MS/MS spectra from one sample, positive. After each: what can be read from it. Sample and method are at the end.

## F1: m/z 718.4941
54.0083 (4), 57.0700 (7) C4H9+, 71.0856 (14) C5H11+, 73.0648 (7) C4H9O+, 85.1010 (14) C6H13+, 89.0592 (94) C4H9O2+, 93.8866 (4), 103.0388 (11) C4H7O3+, 107.0701 (9) C4H11O3+, 117.0908 (6) C6H13O2+, 133.0855 (100) C6H13O3+, 177.1115 (28) C8H17O4+, 182.9706 (5), 221.1374 (6) C10H21O5+, 235.1690 (5) C15H23O2+, 257.2468 (7) C16H33O2+, 371.1613 (80), 389.1724 (5)
Interpretation: Best ion formula, uncertain: C34H72NO14+. Estimated probability 0.54. RT 563 s.

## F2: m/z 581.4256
57.0333 (20) C3H5O+, 59.0493 (14) C3H7O+, 89.0591 (32) C4H9O2+, 95.0854 (15) C7H11+, 97.1012 (15) C7H13+, 111.1166 (17) C8H15+, 115.0751 (14) C6H11O2+, 119.0855 (15) C9H11+, 121.1008 (21) C9H13+, 133.0859 (31) C6H13O3+, 133.1011 (16) C10H13+, 149.0957 (100) C10H13O+, 157.1218 (23) C9H17O2+, 163.1121 (15) C11H15O+, 165.0899 (19) C10H13O2+, 184.0728 (25) C9H12O4+•, 221.1520 (17) C14H21O2+, 353.2647 (28)
Interpretation: Best ion formula, uncertain: C30H61O10+. Another ion of the same compound would help confirm this. Estimated probability 0.76. RT 570 s.

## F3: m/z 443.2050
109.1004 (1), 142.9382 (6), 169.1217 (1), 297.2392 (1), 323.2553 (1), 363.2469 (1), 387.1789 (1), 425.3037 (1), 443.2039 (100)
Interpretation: Neutral losses: SO3 to 363.2469. Low-mass fragments fit 169.1217 C10H17O2+, 109.1004 C8H13+. RT 578 s.

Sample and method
Source given for the study: environmental samples
Instrument: LTQ Orbitrap Elite
Latitude and longitude as deposited: 32.54 N, 117.13 W
Site: Border Field
Extract: PPL solid-phase extraction
Material: seawater or river water
Setting: surf zone
Method: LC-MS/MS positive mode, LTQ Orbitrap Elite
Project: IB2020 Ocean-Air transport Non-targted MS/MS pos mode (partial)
